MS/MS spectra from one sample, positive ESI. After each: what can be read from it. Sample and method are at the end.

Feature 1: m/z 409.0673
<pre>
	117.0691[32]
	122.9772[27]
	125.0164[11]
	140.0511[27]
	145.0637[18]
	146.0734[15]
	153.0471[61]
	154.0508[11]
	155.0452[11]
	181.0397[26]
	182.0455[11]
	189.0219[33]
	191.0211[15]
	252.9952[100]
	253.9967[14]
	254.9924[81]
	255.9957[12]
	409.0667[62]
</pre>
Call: Fragment formulas: 145.0637 C10H9O+, 117.0691 C9H9+. Tentatively Herbamide B, CC(=CC=CCC(C)C(Cl)(Cl)Cl)C(=O)NC(c1nccs1)C(C)C or a related isomer (C17H23Cl3N2OS, [M+H]+). Estimated probability 0.51. Eluted at 7.7 min.
Chance of each structure for C17H23Cl3N2OS [M+H]+: Herbamide B, CC(=CC=CCC(C)C(Cl)(Cl)Cl)C(=O)NC(c1nccs1)C(C)C, p=0.21 | none of these, p=0.79

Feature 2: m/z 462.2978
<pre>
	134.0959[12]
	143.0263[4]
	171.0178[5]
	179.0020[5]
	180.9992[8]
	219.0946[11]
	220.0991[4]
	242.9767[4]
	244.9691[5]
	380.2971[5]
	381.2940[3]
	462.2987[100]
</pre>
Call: Ion formula C28H41NNaO3+; adduct and structure open. Another ion of the same compound would help confirm this. Eluted at 8.3 min.

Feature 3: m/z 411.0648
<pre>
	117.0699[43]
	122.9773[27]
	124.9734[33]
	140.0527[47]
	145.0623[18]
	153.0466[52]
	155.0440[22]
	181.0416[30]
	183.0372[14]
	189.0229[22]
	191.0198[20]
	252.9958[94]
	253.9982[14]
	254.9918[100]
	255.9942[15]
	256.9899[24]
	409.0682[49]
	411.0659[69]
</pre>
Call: By mass alone: 117.0699 C9H9+. No formula scored well. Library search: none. Eluted at 8.8 min.

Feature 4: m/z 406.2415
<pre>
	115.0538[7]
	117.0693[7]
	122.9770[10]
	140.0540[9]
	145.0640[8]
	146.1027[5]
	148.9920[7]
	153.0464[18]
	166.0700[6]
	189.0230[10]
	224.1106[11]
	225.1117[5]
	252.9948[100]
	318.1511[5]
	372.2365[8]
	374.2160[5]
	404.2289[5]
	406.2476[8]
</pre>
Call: By mass alone: 117.0693 C9H9+, 115.0538 C9H7+. No formula scored well. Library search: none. Eluted at 9.1 min.

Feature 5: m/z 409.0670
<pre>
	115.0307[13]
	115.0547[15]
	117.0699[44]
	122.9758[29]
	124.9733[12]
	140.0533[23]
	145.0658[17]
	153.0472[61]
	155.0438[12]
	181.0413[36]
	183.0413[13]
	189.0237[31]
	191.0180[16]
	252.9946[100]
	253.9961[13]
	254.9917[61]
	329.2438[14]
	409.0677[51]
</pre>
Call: Main product ions: 181.0413 C10H10ClO+, 122.9758 C4H5Cl2+, 117.0699 C9H9+. Tentatively Herbamide B, CC(=CC=CCC(C)C(Cl)(Cl)Cl)C(=O)NC(c1nccs1)C(C)C or a related isomer (C17H23Cl3N2OS, [M+H]+). Estimated probability 0.51. Eluted at 9.9 min.
Chance of each structure for C17H23Cl3N2OS [M+H]+: Herbamide B, CC(=CC=CCC(C)C(Cl)(Cl)Cl)C(=O)NC(c1nccs1)C(C)C, p=0.21 | none of these, p=0.79

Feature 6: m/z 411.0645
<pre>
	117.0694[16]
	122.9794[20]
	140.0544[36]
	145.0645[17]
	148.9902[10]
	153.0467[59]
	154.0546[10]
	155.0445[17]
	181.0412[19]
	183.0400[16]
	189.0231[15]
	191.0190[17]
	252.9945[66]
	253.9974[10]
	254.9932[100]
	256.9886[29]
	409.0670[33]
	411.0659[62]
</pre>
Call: By mass alone: 155.0445 C6H7N2O3+, 117.0694 C9H9+. No formula scored well. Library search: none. Eluted at 9.9 min.

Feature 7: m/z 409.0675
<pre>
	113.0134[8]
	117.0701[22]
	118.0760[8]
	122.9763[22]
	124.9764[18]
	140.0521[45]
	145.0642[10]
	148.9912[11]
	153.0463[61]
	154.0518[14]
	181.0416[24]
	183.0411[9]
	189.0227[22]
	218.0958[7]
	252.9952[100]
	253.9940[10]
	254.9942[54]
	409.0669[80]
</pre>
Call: Fragments: 189.0227 C9H11Cl2+, 181.0416 C10H10ClO+, 153.0463 C9H10Cl+, 148.9912 C6H7Cl2+, 122.9763 C4H5Cl2+, 117.0701 C9H9+. Tentatively Herbamide B, CC(=CC=CCC(C)C(Cl)(Cl)Cl)C(=O)NC(c1nccs1)C(C)C or a related isomer (C17H23Cl3N2OS, [M+H]+). Estimated probability 0.51. Eluted at 10.6 min.
Chance of each structure for C17H23Cl3N2OS [M+H]+: Herbamide B, CC(=CC=CCC(C)C(Cl)(Cl)Cl)C(=O)NC(c1nccs1)C(C)C, p=0.21 | none of these, p=0.79

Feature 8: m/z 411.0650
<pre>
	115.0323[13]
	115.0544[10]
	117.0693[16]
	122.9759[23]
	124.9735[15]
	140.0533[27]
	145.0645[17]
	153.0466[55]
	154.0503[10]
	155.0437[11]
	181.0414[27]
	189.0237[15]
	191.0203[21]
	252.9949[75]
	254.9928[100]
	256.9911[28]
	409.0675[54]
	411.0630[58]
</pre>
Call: By mass alone: 117.0693 C9H9+, 115.0544 C9H7+. No formula scored well. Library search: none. Eluted at 10.6 min.

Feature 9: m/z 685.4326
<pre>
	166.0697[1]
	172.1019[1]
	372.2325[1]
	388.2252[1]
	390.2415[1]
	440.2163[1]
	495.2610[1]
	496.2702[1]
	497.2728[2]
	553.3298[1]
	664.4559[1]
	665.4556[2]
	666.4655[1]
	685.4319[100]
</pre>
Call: Ion formula probably C42H63NaO4P+. Another ion of the same compound would help confirm this. Eluted at 11.2 min.

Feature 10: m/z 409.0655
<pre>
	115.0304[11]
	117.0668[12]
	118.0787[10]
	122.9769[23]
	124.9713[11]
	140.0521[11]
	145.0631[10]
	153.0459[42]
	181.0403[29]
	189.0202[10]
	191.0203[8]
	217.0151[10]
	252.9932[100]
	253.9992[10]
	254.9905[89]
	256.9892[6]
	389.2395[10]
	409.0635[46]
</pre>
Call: Tentatively Herbamide B, CC(=CC=CCC(C)C(Cl)(Cl)Cl)C(=O)NC(c1nccs1)C(C)C or a related isomer (C17H23Cl3N2OS, [M+H]+). Estimated probability 0.50. Eluted at 12.1 min.
Chance of each structure for C17H23Cl3N2OS [M+H]+: Herbamide B, CC(=CC=CCC(C)C(Cl)(Cl)Cl)C(=O)NC(c1nccs1)C(C)C, p=0.21 | none of these, p=0.79

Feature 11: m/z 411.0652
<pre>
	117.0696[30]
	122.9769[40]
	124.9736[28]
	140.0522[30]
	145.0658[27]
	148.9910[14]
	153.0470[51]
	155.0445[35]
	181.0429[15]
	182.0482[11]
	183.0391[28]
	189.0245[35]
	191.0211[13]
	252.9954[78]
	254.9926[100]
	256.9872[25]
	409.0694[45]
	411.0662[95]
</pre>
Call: By mass alone: 155.0445 C6H7N2O3+, 117.0696 C9H9+. Tentative formulas, best first: C20H15N2O6S+ (score 0.16, explains 86%). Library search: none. Eluted at 12.3 min.

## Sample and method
Organism or sample type: Cyanobacteria
Instrument: maXis
Study design: A library of fractions from cyanobacterial collections was profiled by LC-MS/MS for natural product discovery on plates 32, 33 and 34. Runs are fractions of different collections plus solvent blanks; no experimental groups are compared.
Dataset: Cyanobacteria Plate 32 33 34
Tags: cyanobacterial extracts
Repository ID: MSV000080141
